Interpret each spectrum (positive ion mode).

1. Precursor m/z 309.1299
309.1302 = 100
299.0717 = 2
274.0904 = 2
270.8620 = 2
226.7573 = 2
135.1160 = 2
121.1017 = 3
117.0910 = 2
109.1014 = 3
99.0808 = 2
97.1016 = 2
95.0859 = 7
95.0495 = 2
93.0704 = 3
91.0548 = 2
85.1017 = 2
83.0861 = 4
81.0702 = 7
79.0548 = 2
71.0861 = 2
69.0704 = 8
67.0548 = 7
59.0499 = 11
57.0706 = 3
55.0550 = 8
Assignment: Ion formula probably C14H22NaO6+. A better scan would help confirm this. (p = 0.70). RT 4.0 min.
Peak formulas, by exact mass: 55.0550 C4H7+; 57.0706 C4H9+; 59.0499 C3H7O+; 67.0548 C5H7+; 69.0704 C5H9+; 71.0861 C5H11+; 79.0548 C6H7+; 81.0702 C6H9+; 83.0861 C6H11+; 85.1017 C6H13+; 91.0548 C7H7+; 93.0704 C7H9+; 95.0495 C6H7O+; 95.0859 C7H11+; 97.1016 C7H13+; 99.0808 C6H11O+; 109.1014 C8H13+; 117.0910 C6H13O2+ loss of C8H9NaO4; 121.1017 C9H13+ loss of C5H9NaO6; 309.1302 precursor

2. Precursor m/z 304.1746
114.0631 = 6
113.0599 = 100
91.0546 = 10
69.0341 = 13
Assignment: [M+NH4]+ of C14H22O6, probably C=C(C)C(=O)OCCOCCOCCOC(=O)C(=C)C. Class: Carboxylic acids and derivatives. (p = 0.75). RT 4.0 min.
Candidates for C14H22O6 [M+NH4]+, with the chance of each: 0.75 C=C(C)C(=O)OCCOCCOCCOC(=O)C(=C)C; 0.25 something else
Peak formulas, by exact mass: 69.0341 C4H5O+ (*C(=O)C(=C)C); 91.0546 C7H7+; 113.0599 C6H9O2+ (*CCOC(=O)C(=C)C)

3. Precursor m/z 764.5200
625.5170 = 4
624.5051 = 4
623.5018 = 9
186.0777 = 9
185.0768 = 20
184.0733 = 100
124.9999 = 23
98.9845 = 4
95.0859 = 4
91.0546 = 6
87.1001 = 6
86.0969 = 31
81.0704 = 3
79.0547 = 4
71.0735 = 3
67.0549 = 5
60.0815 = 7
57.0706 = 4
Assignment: Ion formula probably C43H75NO8P+. Class: Glycerophospholipids. (p = 0.76). RT 4.1 min.
Peak formulas, by exact mass: 57.0706 C4H9+; 60.0815 C3H10N+; 67.0549 C5H7+; 86.0969 C5H12N+; 91.0546 C7H7+; 124.9999 C2H6O4P+; 184.0733 C5H15NO4P+

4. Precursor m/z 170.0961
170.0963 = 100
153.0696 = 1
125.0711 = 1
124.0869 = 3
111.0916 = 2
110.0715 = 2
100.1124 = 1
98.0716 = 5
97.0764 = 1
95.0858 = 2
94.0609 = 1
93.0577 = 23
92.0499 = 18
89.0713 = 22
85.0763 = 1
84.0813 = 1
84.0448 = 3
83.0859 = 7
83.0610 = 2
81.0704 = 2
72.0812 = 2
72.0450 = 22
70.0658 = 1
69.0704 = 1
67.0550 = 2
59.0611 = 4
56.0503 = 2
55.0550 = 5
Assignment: Composition C12H12N+; not identified further. RT 4.1 min.

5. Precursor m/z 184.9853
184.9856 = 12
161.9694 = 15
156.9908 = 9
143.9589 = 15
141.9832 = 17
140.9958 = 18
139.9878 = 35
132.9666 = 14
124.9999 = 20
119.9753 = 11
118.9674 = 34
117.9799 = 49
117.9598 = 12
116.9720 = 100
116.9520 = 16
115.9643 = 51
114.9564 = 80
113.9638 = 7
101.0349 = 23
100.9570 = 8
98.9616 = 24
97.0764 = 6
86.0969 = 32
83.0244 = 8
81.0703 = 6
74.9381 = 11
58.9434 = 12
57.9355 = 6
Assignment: Likely inorganic or metal-containing ion. (p = 0.80). RT 4.2 min.

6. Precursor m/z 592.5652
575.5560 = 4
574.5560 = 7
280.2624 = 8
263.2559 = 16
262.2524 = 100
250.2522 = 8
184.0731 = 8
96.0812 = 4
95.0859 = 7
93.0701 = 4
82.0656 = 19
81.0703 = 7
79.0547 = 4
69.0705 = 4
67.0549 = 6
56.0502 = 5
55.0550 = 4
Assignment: Composition C38H74NO3+; not identified further. RT 4.2 min.

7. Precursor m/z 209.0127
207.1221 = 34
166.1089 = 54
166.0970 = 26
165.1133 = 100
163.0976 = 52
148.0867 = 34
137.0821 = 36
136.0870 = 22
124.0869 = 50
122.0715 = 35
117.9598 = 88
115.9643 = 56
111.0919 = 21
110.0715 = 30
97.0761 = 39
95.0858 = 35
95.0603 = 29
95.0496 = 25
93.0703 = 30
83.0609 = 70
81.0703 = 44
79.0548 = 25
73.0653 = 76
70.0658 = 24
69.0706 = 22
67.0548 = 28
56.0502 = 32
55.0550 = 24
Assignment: By mass alone: 73.0653 C4H9O+, 69.0706 C5H9+, 67.0548 C5H7+, 55.0550 C4H7+. RT 4.2 min.

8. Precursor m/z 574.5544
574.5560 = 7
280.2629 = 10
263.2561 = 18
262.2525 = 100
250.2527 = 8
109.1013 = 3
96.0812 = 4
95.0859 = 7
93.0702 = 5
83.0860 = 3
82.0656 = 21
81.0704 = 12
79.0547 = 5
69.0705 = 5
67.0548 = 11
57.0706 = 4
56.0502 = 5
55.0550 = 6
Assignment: Likely the lipid Cer 38:2;O2 (C38H73NO3, [M+H-H2O]+). (p = 0.73). RT 4.2 min.
Peak formulas, by exact mass: 55.0550 C4H7+; 56.0502 C3H6N+; 57.0706 C4H9+; 67.0548 C5H7+; 69.0705 C5H9+; 79.0547 C6H7+; 81.0704 C6H9+; 82.0656 C5H8N+; 93.0702 C7H9+; 95.0859 C7H11+; 96.0812 C6H10N+; 250.2527 C17H32N+; 262.2525 C18H32N+; 574.5560 precursor

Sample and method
Mass spectrometer: Q Exactive
Study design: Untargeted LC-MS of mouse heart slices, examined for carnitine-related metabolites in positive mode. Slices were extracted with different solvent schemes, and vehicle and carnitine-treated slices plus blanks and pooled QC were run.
This injection: method: C8 column, positive mode, Q Exactive; run type: pooled QC
Data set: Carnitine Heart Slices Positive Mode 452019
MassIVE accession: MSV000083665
